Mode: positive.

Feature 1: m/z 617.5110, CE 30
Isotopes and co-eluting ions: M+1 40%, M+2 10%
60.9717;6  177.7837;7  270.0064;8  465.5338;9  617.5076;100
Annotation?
Ion formula C37H70NaO5+; adduct and structure open. This ion alone may not settle the call. Observed at 21.5 min.

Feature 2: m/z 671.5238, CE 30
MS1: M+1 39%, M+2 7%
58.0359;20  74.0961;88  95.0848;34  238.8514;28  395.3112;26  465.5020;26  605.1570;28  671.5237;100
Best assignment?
Tentative composition C40H72NaO6+. A better scan would help confirm this. Observed at 21.7 min.

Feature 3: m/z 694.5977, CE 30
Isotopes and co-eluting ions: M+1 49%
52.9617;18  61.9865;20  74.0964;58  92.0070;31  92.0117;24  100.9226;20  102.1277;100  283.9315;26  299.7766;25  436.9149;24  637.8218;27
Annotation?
Tentative composition C42H80NO6+. A better scan would help confirm this. Observed at 21.6 min.

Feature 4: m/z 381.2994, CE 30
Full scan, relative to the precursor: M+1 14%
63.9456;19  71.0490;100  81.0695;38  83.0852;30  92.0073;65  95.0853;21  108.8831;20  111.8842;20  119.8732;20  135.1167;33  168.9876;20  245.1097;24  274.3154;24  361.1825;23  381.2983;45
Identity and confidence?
Ion formula C23H41O4+; adduct and structure open. A better scan would help confirm this. Observed at 21.6 min.

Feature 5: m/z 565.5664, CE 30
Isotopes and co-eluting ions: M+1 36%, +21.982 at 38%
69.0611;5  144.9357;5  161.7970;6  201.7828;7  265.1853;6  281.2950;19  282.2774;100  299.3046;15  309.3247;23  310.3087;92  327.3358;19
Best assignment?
Ion formula C36H73N2O2+; adduct and structure open. Class: Fatty Acyls. Observed at 21.7 min.
Fragment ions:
  m/z 281.2950 C18H37N2+
  m/z 299.3046 C18H39N2O+
  m/z 309.3247 C20H41N2+
  m/z 310.3087 C20H40NO+
  m/z 327.3358 C20H43N2O+

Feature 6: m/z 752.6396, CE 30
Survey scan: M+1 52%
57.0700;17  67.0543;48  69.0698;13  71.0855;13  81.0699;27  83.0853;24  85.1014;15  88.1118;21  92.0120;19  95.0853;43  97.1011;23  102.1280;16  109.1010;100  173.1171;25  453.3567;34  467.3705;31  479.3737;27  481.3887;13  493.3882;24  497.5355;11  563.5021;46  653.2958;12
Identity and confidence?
Tentative composition C45H86NO7+. Class: Glycerolipids. Observed at 21.6 min.
Fragment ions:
  m/z 57.0700 C4H9+
  m/z 67.0543 C5H7+
  m/z 69.0698 C5H9+
  m/z 71.0855 C5H11+
  m/z 81.0699 C6H9+
  m/z 83.0853 C6H11+
  m/z 85.1014 C6H13+
  m/z 95.0853 C7H11+
  m/z 97.1011 C7H13+
  m/z 109.1010 C8H13+
  m/z 173.1171 C9H17O3+
  m/z 453.3567 C27H49O5+
  m/z 467.3705 C28H51O5+
  m/z 481.3887 C29H53O5+
  m/z 493.3882 C30H53O5+
  m/z 563.5021 C36H67O4+

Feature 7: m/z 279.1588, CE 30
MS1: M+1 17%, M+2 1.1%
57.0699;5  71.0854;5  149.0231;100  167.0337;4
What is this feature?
[M+H]+ of C16H22O4; best candidate, uncertain: MEHP, CCCCC(CC)COC(=O)c1ccccc1C(=O)O. Class: Benzene and substituted derivatives. Observed at 21.7 min.
Fragment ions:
  m/z 57.0699 C4H9+
  m/z 71.0854 C5H11+
  m/z 149.0231 C8H5O3+
Chance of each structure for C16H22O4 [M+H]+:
  MEHP, CCCCC(CC)COC(=O)c1ccccc1C(=O)O (0.66)
  Octyl hydrogen phthalate, CCCCCCCCOC(=O)c1ccccc1C(=O)O (0.04)
  something else (0.30)

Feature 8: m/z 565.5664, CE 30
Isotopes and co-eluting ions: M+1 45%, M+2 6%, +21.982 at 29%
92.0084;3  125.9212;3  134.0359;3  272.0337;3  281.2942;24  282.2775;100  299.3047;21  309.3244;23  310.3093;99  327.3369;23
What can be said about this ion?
Tentatively N-[2-(hexadecanoylamino)ethyl]octadecanamide, CCCCCCCCCCCCCCCCCC(=O)NCCNC(=O)CCCCCCCCCCCCCCC or a related isomer (C36H72N2O2, [M+H]+). Class: Fatty Acyls. Observed at 21.6 min.
Fragment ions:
  m/z 281.2942 C18H37N2+
  m/z 282.2775 C18H36NO+
  m/z 299.3047 C18H39N2O+
  m/z 310.3093 C20H40NO+
  m/z 327.3369 C20H43N2O+
Chance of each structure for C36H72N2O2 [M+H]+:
  N-[2-(hexadecanoylamino)ethyl]octadecanamide, CCCCCCCCCCCCCCCCCC(=O)NCCNC(=O)CCCCCCCCCCCCCCC (0.64)
  something else (0.36)

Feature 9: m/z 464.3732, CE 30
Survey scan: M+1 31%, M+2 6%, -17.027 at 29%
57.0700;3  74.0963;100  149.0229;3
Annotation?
Tentative composition C28H50NO4+. Observed at 21.7 min.
Fragment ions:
  m/z 74.0963 C4H12N+

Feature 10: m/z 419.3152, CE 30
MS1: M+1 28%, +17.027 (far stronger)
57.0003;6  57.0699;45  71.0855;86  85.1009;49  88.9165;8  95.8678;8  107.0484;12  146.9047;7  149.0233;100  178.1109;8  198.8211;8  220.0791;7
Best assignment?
Likely formula C26H42O4 ([M+H]+, ion C26H43O4+). Class: Benzene and substituted derivatives. Observed at 21.7 min.
Fragment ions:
  m/z 57.0699 C4H9+
  m/z 71.0855 C5H11+
  m/z 85.1009 C6H13+
  m/z 107.0484 C7H7O+
  m/z 149.0233 C8H5O3+
Chance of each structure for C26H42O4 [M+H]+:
  Diisononyl phthalate, CC(C)CCCCCCOC(=O)c1ccccc1C(=O)OCCCCCCC(C)C (0.30)
  Bis(3,5,5-trimethylhexyl) phthalate, CC(CCOC(=O)c1ccccc1C(=O)OCCC(C)CC(C)(C)C)CC(C)(C)C (0.05)
  bis(2,4-dimethylheptyl) benzene-1,2-dicarboxylate, CCCC(C)CC(C)COC(=O)c1ccccc1C(=O)OCC(C)CC(C)CCC (0.03)
  something else (0.62)

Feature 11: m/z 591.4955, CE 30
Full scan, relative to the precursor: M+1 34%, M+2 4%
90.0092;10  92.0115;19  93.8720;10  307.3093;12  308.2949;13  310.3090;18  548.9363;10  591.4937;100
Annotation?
Ion formula C35H68NaO5+; adduct and structure open. This ion alone may not settle the call. Observed at 21.7 min.

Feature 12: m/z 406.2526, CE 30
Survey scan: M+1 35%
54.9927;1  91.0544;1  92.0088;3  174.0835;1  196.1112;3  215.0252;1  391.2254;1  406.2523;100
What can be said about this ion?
Likely diAMS, CC(C)(c1ccccc1)c1ccc(Nc2ccc(C(C)(C)c3ccccc3)cc2)cc1 (C30H31N, [M+H]+). Observed at 21.7 min.

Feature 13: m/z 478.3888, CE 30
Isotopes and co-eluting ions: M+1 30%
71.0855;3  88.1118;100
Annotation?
Tentative composition C29H52NO4+. Observed at 21.5 min.
Fragment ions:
  m/z 88.1118 C5H14N+

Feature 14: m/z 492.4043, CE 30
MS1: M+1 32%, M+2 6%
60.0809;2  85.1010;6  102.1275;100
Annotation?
Tentative composition C30H54NO4+. Observed at 21.7 min.
Fragment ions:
  m/z 85.1010 C6H13+

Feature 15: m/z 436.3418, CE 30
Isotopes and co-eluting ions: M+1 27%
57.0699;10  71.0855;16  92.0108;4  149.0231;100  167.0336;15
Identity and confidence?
Likely formula C26H42O4 ([M+NH4]+, ion C26H46NO4+). Class: Benzene and substituted derivatives. Observed at 21.7 min.
Fragment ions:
  m/z 57.0699 C4H9+
  m/z 71.0855 C5H11+
  m/z 149.0231 C8H5O3+
  m/z 167.0336 C8H7O4+
Chance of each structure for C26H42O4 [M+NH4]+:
  Dinonyl phthalate, CCCCCCCCCOC(=O)c1ccccc1C(=O)OCCCCCCCCC (0.11)
  Octyl decyl phthalate, CCCCCCCCCCOC(=O)c1ccccc1C(=O)OCCCCCCCC (0.05)
  1-O-heptyl 2-O-undecyl benzene-1,2-dicarboxylate, CCCCCCCCCCCOC(=O)c1ccccc1C(=O)OCCCCCCC (0.04)
  bis(2-ethylheptyl) benzene-1,2-dicarboxylate, CCCCCC(CC)COC(=O)c1ccccc1C(=O)OCC(CC)CCCCC (0.03)
  something else (0.77)

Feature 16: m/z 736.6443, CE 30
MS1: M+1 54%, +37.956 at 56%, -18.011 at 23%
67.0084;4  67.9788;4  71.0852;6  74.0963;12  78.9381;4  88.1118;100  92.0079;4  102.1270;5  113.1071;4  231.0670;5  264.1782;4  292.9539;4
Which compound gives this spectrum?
Tentative composition C45H86NO6+. A better scan would help confirm this. Observed at 21.6 min.
Fragment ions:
  m/z 71.0852 C5H11+

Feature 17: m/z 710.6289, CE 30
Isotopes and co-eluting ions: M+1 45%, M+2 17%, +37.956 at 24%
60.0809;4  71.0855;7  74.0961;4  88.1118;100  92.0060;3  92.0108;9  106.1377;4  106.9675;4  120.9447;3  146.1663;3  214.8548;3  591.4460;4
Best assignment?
Low-mass fragments fit 88.1118 C5H14N+, 71.0855 C5H11+. Tentative formulas, best first: C43H84NO6+, score 0.86. Observed at 21.7 min.

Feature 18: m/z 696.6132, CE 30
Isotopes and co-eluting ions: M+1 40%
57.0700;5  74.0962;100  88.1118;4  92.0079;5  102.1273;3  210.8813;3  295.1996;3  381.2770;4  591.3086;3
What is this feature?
Tentative composition C42H82NO6+. A better scan would help confirm this. Observed at 21.7 min.
Fragment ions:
  m/z 57.0700 C4H9+

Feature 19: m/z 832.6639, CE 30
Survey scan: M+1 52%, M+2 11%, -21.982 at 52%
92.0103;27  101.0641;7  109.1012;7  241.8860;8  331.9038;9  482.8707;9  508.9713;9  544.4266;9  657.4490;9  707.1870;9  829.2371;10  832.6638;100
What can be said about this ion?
Ion formula C48H91NNaO8+; adduct and structure open. This ion alone may not settle the call. Observed at 21.6 min.

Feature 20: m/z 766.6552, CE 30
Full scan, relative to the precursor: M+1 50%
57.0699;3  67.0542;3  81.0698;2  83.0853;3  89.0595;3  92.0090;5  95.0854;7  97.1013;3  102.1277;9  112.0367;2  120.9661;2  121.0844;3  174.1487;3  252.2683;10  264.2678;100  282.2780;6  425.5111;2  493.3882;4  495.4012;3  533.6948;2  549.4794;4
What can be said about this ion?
Likely the lipid HexCer 40:1;O2 (C46H89NO8, [M+H-H2O]+). Observed at 21.7 min.
Fragment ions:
  m/z 95.0854 C7H11+
  m/z 102.1277 C6H16N+
  m/z 252.2683 C17H34N+
  m/z 264.2678 C18H34N+
  m/z 282.2780 C18H36NO+

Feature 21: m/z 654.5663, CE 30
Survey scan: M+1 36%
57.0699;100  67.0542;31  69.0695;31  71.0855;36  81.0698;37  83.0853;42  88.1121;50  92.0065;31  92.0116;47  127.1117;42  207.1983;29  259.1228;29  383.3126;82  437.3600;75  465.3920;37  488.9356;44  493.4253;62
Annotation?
Tentative composition C39H76NO6+. Observed at 21.7 min.
Fragment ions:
  m/z 57.0699 C4H9+
  m/z 67.0542 C5H7+
  m/z 69.0695 C5H9+
  m/z 71.0855 C5H11+
  m/z 81.0698 C6H9+
  m/z 83.0853 C6H11+
  m/z 127.1117 C8H15O+
  m/z 437.3600 C27H49O4+
  m/z 465.3920 C29H53O4+
  m/z 493.4253 C31H57O4+

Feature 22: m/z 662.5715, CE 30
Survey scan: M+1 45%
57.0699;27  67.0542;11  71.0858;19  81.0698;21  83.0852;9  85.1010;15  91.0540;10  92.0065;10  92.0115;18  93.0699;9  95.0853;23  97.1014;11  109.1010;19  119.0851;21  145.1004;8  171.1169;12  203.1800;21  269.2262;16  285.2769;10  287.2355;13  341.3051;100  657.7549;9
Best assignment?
Tentative composition C41H76NO5+. Observed at 21.7 min.
Fragment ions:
  m/z 57.0699 C4H9+
  m/z 67.0542 C5H7+
  m/z 71.0858 C5H11+
  m/z 81.0698 C6H9+
  m/z 83.0852 C6H11+
  m/z 85.1010 C6H13+
  m/z 91.0540 C7H7+
  m/z 93.0699 C7H9+
  m/z 95.0853 C7H11+
  m/z 97.1014 C7H13+
  m/z 109.1010 C8H13+
  m/z 119.0851 C9H11+
  m/z 145.1004 C11H13+
  m/z 171.1169 C13H15+
  m/z 269.2262 C20H29+
  m/z 287.2355 C20H31O+
  m/z 341.3051 C21H41O3+

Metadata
Source: Mus musculus
MS platform: Thermo Q Exactive Orbitrap
Preparation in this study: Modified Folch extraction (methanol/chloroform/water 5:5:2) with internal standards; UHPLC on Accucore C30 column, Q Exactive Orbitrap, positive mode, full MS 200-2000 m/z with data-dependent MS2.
Sample metadata: time: 96 h; genotype: wild type; dose: 100 uM; strain: 3T3-L1; material: differentiated adipocytes (cultured cells); treatment: odd-chain fatty acid mix (FA 15:0, FA 17:0)
Dataset: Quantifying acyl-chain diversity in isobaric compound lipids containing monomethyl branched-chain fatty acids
